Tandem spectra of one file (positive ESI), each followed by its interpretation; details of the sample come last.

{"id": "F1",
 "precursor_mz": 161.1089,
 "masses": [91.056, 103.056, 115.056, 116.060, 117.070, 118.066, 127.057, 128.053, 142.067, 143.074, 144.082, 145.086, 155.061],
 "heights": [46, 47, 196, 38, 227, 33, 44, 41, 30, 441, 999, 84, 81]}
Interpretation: Likely Tryptamine, NCCc1c[nH]c2ccccc12 (C10H12N2, [M+H]+). Class: Indoles and derivatives. Estimated probability 0.83. Eluted at 1.1 min.
Peak formulas, by exact mass: 91.056 = C7H7+; 103.056 = C8H7+; 115.056 = C9H7+; 117.070 = C9H9+; 144.082 = C10H10N+
Structure candidates for C10H12N2 [M+H]+, most likely first: Tryptamine, NCCc1c[nH]c2ccccc12, p=0.83; other, p=0.17

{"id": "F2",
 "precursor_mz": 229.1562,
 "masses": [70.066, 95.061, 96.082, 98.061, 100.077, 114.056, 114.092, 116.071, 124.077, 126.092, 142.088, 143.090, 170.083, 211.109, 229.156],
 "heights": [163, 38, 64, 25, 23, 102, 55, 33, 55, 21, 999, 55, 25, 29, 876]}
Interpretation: [M]+ of C11H21N2O3; best candidate, uncertain: Tmap, CC(C(=O)N1CCCC1C(=O)[O-])[N+](C)(C)C. Estimated probability 0.68. Eluted at 0.3 min.
Peak formulas, by exact mass: 70.066 = C4H8N+; 96.082 = C6H10N+; 114.056 = C5H8NO2+; 114.092 = C6H12NO+; 124.077 = C7H10NO+; 142.088 = C7H12NO2+; 229.156 = precursor
Structure candidates, most likely first: Tmap, CC(C(=O)N1CCCC1C(=O)[O-])[N+](C)(C)C as [M]+, p=0.68; C[N+](C)(C)CCC(=O)N1CCCC1C(=O)O as [M]+ (in silico), p=0.03; other, p=0.29

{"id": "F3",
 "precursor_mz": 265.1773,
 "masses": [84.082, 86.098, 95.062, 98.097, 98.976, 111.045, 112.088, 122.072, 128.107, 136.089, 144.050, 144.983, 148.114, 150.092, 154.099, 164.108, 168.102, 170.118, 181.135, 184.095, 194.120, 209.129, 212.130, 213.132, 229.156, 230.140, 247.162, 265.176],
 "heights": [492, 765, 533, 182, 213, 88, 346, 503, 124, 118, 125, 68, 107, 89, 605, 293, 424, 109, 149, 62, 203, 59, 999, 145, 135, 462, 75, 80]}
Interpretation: Ion C11H25N2O5+, likely [M+H]+ of C11H24N2O5; structure open. Estimated probability 0.85. Eluted at 0.2 min.
Peak formulas, by exact mass: 84.082 = C5H10N+; 86.098 = C5H12N+; 95.062 = C5H7N2+; 98.097 = C6H12N+; 111.045 = C6H7O2+; 128.107 = C7H14NO+; 148.114 = C10H14N+; 150.092 = C9H12NO+; 164.108 = C10H14NO+; 168.102 = C9H14NO2+; 170.118 = C9H16NO2+; 181.135 = C10H17N2O+; 194.120 = C11H16NO2+; 212.130 = C11H18NO3+; 229.156 = C11H21N2O3+; 230.140 = C11H20NO4+; 265.176 = precursor
Structure candidates for C11H24N2O5 [M+H]+, most likely first: NCCCCCNC(C=O)C(O)C(O)C(O)CO (in silico), p=0.05; NCCCCCNCC(=O)C(O)C(O)C(O)CO (in silico), p=0.04; NCCCCCNC1C(O)OC(CO)C(O)C1O (in silico), p=0.03; other, p=0.88

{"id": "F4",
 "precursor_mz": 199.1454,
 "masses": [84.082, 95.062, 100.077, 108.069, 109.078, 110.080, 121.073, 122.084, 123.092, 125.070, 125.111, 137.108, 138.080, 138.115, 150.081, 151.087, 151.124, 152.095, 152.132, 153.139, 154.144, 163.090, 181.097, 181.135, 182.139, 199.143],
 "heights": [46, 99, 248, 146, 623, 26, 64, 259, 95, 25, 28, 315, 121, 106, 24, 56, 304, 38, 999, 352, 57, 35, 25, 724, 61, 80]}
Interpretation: Ion C10H19N2O2+, likely [M+H]+ of C10H18N2O2; structure open. Estimated probability 0.71. Eluted at 0.5 min.
Peak formulas, by exact mass: 84.082 = C5H10N+; 95.062 = C5H7N2+; 100.077 = C5H10NO+; 109.078 = C6H9N2+; 123.092 = C7H11N2+; 137.108 = C8H13N2+; 151.087 = C8H11N2O+; 151.124 = C9H15N2+; 153.139 = C9H17N2+; 181.135 = C10H17N2O+

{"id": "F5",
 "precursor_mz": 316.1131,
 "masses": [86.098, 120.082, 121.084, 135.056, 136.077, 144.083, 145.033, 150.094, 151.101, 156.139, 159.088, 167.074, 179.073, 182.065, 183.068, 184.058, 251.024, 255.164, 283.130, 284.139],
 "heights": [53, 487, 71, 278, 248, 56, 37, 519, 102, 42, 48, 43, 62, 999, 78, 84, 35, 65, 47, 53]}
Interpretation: Likely 5-O-Desmethyl Omeprazole Sulfide, COc1c(C)cnc(CSc2nc3ccc(O)cc3[nH]2)c1C (C16H17N3O2S, [M+H]+). Class: Benzimidazoles. Estimated probability 0.75. Eluted at 3.1 min.
Peak formulas, by exact mass: 86.098 = C5H12N+; 120.082 = C8H10N+; 135.056 = C7H7N2O+; 136.077 = C8H10NO+; 144.083 = C10H10N+; 150.094 = C9H12NO+; 182.065 = C9H12NOS+
Structure candidates for C16H17N3O2S [M+H]+, most likely first: 5-O-Desmethyl Omeprazole Sulfide, COc1c(C)cnc(CSc2nc3ccc(O)cc3[nH]2)c1C, p=0.75; other, p=0.25

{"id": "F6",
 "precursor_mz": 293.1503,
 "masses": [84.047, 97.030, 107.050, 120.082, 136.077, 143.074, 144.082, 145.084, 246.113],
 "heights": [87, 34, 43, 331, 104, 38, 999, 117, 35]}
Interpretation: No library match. Formula candidates: C15H21N2O4+ 0.65. If right, neutral C15H20N2O4, [M+H]+. Under C15H21N2O4+: fragment formulas: 144.082 C10H10N+, 136.077 C8H10NO+, 120.082 C8H10N+, 107.050 C7H7O+. Eluted at 1.3 min.

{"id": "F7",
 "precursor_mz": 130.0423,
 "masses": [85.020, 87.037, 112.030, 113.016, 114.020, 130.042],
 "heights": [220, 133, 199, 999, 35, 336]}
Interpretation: Likely 5-Fluorocytosine, Nc1[nH]c(=O)ncc1F (C4H4FN3O, [M+H]+). Class: Diazines. Estimated probability 0.74. Eluted at 0.5 min.
Peak formulas, by exact mass: 85.020 = C3H2FN2+; 87.037 = C3H4FN2+; 113.016 = C4H2FN2O+; 130.042 = precursor
Structure candidates for C4H4FN3O [M+H]+, most likely first: 5-Fluorocytosine, Nc1[nH]c(=O)ncc1F, p=0.74; other, p=0.26

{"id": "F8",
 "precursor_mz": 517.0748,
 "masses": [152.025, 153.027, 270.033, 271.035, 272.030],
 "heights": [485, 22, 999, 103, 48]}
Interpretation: Tentative composition C16H20F2N6NaO6S2+. Estimated probability 0.90. Eluted at 0.6 min.

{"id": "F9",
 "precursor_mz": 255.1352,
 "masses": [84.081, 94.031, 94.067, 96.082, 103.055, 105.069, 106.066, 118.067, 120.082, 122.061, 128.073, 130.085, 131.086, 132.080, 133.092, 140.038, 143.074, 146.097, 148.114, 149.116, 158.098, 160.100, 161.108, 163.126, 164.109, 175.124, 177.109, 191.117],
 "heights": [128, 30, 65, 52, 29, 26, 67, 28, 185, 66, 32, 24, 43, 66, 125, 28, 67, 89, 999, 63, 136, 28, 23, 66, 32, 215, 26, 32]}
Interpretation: Ion C12H19N2O4+, likely [M+H]+ of C12H18N2O4; structure open. Estimated probability 0.89. Eluted at 0.7 min.
Peak formulas, by exact mass: 84.081 = C5H10N+; 94.067 = C6H8N+; 96.082 = C6H10N+; 106.066 = C7H8N+; 120.082 = C8H10N+; 122.061 = C7H8NO+; 131.086 = C10H11+; 146.097 = C10H12N+; 148.114 = C10H14N+; 158.098 = C11H12N+; 163.126 = C10H15N2+; 175.124 = C11H15N2+
Structure candidates for C12H18N2O4 [M+H]+, most likely first: pyrraline, NC(CCCCn1c(C=O)ccc1CO)C(=O)O, p=0.30; other, p=0.70

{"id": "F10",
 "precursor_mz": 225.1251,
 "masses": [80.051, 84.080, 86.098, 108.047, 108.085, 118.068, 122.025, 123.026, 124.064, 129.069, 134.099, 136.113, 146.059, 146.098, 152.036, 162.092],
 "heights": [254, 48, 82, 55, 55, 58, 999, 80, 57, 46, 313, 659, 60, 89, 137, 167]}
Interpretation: Ion C11H17N2O3+, likely [M+H]+ of C11H16N2O3; structure open. Estimated probability 0.81. Eluted at 2.2 min.
Peak formulas, by exact mass: 80.051 = C5H6N+; 84.080 = C5H10N+; 86.098 = C5H12N+; 122.025 = C6H4NO2+; 134.099 = C9H12N+; 136.113 = C9H14N+; 146.098 = C10H12N+; 152.036 = C7H6NO3+; 162.092 = C10H12NO+
Structure candidates for C11H16N2O3 [M+H]+, most likely first: NCCCCCn1c(C=O)ccc1C(=O)O (in silico), p=0.17; other, p=0.83

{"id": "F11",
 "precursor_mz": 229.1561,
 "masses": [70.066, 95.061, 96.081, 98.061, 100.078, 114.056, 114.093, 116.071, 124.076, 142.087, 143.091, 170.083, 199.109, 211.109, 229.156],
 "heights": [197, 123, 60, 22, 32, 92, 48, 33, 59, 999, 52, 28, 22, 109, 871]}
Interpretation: [M]+ of C11H21N2O3; best candidate, uncertain: Tmap, CC(C(=O)N1CCCC1C(=O)[O-])[N+](C)(C)C. Estimated probability 0.67. Eluted at 0.3 min.
Peak formulas, by exact mass: 70.066 = C4H8N+; 95.061 = C5H7N2+; 96.081 = C6H10N+; 114.056 = C5H8NO2+; 114.093 = C6H12NO+; 124.076 = C7H10NO+; 142.087 = C7H12NO2+; 229.156 = precursor
Structure candidates, most likely first: Tmap, CC(C(=O)N1CCCC1C(=O)[O-])[N+](C)(C)C as [M]+, p=0.67; C[N+](C)(C)CCC(=O)N1CCCC1C(=O)O as [M]+ (in silico), p=0.03; other, p=0.30

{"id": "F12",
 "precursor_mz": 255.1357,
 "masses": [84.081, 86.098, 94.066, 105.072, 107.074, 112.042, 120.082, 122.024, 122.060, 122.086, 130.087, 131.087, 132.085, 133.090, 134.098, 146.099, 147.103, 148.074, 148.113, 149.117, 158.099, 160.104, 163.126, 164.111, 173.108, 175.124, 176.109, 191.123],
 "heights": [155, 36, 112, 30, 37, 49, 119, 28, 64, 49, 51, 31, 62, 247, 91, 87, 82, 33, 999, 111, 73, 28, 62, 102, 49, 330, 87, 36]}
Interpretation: Ion C12H19N2O4+, likely [M+H]+ of C12H18N2O4; structure open. Estimated probability 0.89. Eluted at 0.7 min.
Peak formulas, by exact mass: 84.081 = C5H10N+; 94.066 = C6H8N+; 120.082 = C8H10N+; 122.060 = C7H8NO+; 130.087 = C6H12NO2+; 134.098 = C9H12N+; 146.099 = C10H12N+; 147.103 = C7H15O3+; 148.113 = C10H14N+; 158.099 = C11H12N+; 173.108 = C11H13N2+; 175.124 = C11H15N2+; 176.109 = C11H14NO+
Structure candidates for C12H18N2O4 [M+H]+, most likely first: pyrraline, NC(CCCCn1c(C=O)ccc1CO)C(=O)O, p=0.30; other, p=0.70

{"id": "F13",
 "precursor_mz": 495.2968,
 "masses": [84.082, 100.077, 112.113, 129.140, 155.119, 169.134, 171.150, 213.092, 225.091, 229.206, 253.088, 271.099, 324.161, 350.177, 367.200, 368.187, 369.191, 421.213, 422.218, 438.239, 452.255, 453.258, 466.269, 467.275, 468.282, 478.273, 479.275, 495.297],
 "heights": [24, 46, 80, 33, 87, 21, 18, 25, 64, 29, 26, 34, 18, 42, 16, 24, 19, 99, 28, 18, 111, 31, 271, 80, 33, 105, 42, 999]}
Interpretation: Ion C28H39N4O4+, likely [M+H]+ of C28H38N4O4; structure open. Class: Macrolactams. Estimated probability 0.77. Eluted at 2.8 min.
Peak formulas, by exact mass: 84.082 = C5H10N+; 100.077 = C5H10NO+; 112.113 = C7H14N+; 129.140 = C7H17N2+; 155.119 = C8H15N2O+; 169.134 = C9H17N2O+; 171.150 = C9H19N2O+; 213.092 = C14H13O2+; 253.088 = C16H13O3+; 324.161 = C20H22NO3+; 350.177 = C22H24NO3+; 368.187 = C22H26NO4+; 369.191 = C26H25O2+; 421.213 = C25H29N2O4+; 438.239 = C25H32N3O4+; 452.255 = C26H34N3O4+; 466.269 = C27H36N3O4+; 478.273 = C28H36N3O4+; 495.297 = precursor
Structure candidates for C28H38N4O4 [M+H]+, most likely first: O=C1CC2NCCCNCCCCN(CCCN1)C(=O)CCc1ccc(O)c(c1)Oc1ccc2cc1 (in silico), p=0.17; other, p=0.83

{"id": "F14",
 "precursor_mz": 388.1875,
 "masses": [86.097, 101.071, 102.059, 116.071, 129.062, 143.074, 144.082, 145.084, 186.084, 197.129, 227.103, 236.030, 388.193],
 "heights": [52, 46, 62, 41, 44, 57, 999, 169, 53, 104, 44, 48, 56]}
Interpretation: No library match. No formula scored well. Small ions: 144.082 C10H10N+, 86.097 C5H12N+. Eluted at 1.0 min.

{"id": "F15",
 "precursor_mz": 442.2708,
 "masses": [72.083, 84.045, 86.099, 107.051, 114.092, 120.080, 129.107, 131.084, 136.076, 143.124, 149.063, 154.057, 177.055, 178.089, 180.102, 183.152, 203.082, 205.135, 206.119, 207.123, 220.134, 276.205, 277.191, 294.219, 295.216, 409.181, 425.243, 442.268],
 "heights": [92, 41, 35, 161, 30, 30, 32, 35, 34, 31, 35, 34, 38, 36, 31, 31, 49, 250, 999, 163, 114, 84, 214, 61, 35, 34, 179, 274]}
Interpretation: Ion C25H36N3O4+, likely [M+H]+ of C25H35N3O4; structure open. Class: Phenols. Estimated probability 0.84. Eluted at 3.1 min.
Peak formulas, by exact mass: 72.083 = C4H10N+; 84.045 = C4H6NO+; 107.051 = C7H7O+; 203.082 = C11H11N2O2+; 205.135 = C12H17N2O+; 206.119 = C12H16NO2+; 220.134 = C13H18NO2+; 277.191 = C16H25N2O2+; 294.219 = C16H28N3O2+; 425.243 = C25H33N2O4+
Structure candidates for C25H35N3O4 [M+H]+, most likely first: NCCCCN(CCCNC(=O)CCc1ccc(O)cc1)C(=O)CCc1ccc(O)cc1 (in silico), p=0.11; O=C(CCc1ccc(O)cc1)NCCCCNCCCNC(=O)CCc1ccc(O)cc1 (in silico), p=0.05; other, p=0.84

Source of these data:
Sample origin: Homo sapiens
Acquired on: maXis
Study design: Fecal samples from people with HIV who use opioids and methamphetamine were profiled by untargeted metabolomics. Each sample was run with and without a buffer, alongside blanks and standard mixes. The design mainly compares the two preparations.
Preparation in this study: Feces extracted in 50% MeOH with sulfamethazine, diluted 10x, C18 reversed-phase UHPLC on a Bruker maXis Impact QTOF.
This injection: clinical group: HIV infection with opioid and methamphetamine addiction; method: C18 RP-UHPLC, Bruker maXis Impact; material: feces; treatment: no buffer; extract: 50% methanol
Project: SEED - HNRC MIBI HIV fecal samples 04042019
